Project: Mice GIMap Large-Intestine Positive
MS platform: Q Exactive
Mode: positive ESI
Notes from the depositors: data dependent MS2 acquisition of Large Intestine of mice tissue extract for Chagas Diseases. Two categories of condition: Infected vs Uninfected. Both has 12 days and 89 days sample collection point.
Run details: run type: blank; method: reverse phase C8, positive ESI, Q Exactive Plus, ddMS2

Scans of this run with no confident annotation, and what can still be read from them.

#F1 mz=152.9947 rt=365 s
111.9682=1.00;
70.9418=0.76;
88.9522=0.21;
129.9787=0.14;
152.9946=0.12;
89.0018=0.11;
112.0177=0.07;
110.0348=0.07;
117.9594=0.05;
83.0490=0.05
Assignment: Likely inorganic or metal-containing ion. This scan alone may not settle the call. Confidence 0.78.

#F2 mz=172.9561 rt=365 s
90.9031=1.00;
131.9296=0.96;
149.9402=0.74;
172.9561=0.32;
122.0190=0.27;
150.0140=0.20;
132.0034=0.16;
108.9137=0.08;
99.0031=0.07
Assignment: Likely inorganic or metal-containing ion. Confidence 0.80.

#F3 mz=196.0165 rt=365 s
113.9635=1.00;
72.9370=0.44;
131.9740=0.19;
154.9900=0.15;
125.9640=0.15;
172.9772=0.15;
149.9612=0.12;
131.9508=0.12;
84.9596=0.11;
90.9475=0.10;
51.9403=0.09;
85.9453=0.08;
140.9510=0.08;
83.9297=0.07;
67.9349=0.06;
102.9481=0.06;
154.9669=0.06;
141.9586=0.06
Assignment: Likely inorganic or metal-containing ion. Confidence 0.80.

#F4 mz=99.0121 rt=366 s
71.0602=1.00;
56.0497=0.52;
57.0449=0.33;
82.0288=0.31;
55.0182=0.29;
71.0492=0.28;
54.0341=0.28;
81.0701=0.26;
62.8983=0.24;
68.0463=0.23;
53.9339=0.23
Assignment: Small ions: 54.0341 C3H4N+.

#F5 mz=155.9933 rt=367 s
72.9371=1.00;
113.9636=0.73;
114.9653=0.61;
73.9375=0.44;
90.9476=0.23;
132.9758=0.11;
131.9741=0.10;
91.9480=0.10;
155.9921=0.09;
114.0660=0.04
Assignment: Likely inorganic or metal-containing ion. Confidence 0.80.

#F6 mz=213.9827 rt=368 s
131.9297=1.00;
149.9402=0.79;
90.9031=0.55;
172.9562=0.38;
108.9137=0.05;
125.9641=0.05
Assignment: Likely inorganic or metal-containing ion. Confidence 0.80.

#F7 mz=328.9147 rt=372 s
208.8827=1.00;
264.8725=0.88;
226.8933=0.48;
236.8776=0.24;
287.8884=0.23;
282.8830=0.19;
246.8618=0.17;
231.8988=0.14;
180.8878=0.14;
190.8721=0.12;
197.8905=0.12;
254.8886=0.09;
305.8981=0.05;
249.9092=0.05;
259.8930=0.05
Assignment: Likely inorganic or metal-containing ion. Confidence 0.80.

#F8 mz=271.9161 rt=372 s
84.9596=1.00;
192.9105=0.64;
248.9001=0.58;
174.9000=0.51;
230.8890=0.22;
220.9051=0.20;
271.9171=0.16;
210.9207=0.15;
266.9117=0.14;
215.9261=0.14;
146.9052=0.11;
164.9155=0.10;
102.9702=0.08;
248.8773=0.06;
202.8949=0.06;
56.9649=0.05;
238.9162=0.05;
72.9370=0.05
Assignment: Likely inorganic or metal-containing ion. Confidence 0.80.

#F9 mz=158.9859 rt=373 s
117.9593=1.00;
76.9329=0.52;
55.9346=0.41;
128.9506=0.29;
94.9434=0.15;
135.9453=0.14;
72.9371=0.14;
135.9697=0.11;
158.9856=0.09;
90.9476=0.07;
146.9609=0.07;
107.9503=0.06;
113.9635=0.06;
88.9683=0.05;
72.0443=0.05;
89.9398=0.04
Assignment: Likely inorganic or metal-containing ion. Confidence 0.80.

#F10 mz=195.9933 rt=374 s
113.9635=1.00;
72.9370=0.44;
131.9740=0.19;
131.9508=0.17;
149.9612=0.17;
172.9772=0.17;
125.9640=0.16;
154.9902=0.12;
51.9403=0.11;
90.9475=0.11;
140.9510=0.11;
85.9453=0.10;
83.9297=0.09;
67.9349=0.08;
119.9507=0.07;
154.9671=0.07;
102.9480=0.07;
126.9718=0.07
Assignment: Likely inorganic or metal-containing ion. Confidence 0.80.

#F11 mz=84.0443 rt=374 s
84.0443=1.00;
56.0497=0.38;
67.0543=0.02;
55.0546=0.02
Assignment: C4H6NO+; most likely C4H5NO as [M+H]+. No structure assigned. Confidence 0.80.
Peak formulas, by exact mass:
  56.0497 = C3H6N+ loss of CO
  84.0443 = C4H6NO+ (precursor)

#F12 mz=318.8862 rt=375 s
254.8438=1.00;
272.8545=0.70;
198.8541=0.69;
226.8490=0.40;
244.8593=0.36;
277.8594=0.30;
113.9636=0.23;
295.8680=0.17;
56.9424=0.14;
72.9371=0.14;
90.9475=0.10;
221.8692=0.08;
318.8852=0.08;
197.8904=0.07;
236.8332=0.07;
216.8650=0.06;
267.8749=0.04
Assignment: Likely inorganic or metal-containing ion. Confidence 0.80.

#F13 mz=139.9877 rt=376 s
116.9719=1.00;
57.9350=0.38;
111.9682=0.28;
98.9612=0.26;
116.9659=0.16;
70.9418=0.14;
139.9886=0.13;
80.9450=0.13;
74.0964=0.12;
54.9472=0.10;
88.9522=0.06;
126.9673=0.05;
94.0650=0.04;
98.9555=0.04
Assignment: Likely inorganic or metal-containing ion. This scan alone may not settle the call. Confidence 0.78.

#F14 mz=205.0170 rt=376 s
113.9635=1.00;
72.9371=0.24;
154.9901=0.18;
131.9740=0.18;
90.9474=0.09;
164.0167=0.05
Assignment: Likely inorganic or metal-containing ion. Confidence 0.80.

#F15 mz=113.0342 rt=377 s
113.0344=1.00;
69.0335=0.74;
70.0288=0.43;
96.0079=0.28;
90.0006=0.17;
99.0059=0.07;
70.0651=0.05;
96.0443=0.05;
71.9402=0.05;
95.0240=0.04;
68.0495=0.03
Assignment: The ion is C4H5N2O2+.

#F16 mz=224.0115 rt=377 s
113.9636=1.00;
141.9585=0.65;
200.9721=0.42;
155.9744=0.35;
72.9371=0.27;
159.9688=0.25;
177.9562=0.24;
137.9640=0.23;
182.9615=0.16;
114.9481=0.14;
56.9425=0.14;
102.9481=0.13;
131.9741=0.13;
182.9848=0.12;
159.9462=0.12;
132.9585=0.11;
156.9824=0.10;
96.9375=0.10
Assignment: Likely inorganic or metal-containing ion. Confidence 0.80.

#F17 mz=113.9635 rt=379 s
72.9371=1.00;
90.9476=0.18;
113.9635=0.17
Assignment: Likely iron adduct ion: FeC2H4NO+. Confidence 0.97.

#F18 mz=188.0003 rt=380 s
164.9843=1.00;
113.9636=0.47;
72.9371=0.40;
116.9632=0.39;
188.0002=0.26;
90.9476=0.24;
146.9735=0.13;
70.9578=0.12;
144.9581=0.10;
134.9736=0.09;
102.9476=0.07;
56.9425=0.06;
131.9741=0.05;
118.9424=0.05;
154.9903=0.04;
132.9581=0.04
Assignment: Likely inorganic or metal-containing ion. Confidence 0.80.

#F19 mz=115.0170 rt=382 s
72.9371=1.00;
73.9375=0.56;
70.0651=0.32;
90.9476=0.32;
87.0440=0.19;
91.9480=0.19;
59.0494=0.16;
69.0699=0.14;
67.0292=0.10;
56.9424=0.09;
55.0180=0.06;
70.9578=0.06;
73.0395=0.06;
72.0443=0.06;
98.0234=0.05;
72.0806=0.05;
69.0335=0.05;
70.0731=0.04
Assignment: No confident match or formula.

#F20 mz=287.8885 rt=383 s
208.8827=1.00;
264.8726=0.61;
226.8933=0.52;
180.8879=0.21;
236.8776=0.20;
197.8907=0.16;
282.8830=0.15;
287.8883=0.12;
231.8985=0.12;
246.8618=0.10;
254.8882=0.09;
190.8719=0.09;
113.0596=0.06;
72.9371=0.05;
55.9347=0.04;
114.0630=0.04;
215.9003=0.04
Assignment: Likely inorganic or metal-containing ion. Confidence 0.80.

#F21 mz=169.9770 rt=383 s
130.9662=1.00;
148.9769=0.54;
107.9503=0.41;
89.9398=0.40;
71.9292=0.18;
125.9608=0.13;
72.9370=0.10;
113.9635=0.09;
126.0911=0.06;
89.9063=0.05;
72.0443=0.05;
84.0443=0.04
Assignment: Likely iron adduct ion: FeC4H6N2O2+. Confidence 0.93.

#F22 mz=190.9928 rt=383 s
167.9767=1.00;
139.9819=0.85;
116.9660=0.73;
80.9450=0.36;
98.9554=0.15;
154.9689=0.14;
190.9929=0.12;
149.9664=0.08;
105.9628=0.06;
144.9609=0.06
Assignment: Likely inorganic or metal-containing ion. Confidence 0.80.

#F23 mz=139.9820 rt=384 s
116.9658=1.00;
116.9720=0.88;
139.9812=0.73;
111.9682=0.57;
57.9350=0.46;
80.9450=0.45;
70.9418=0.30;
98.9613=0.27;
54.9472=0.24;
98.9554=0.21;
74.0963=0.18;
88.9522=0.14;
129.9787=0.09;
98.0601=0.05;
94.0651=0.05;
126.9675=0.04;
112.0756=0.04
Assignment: Likely inorganic or metal-containing ion. Confidence 0.80.

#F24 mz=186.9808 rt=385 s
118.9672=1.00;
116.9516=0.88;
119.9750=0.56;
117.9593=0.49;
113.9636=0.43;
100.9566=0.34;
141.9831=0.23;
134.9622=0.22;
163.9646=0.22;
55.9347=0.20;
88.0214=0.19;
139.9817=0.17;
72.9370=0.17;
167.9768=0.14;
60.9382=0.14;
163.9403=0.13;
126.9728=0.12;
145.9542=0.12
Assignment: Likely inorganic or metal-containing ion. Confidence 0.80.

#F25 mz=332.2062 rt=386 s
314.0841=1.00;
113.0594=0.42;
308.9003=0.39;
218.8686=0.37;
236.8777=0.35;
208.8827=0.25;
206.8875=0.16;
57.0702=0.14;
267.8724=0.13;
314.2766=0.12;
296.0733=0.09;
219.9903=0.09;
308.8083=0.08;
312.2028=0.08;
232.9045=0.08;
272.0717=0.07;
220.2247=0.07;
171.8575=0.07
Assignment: Small ions: 113.0594 C6H9O2+, 57.0702 C4H9+.
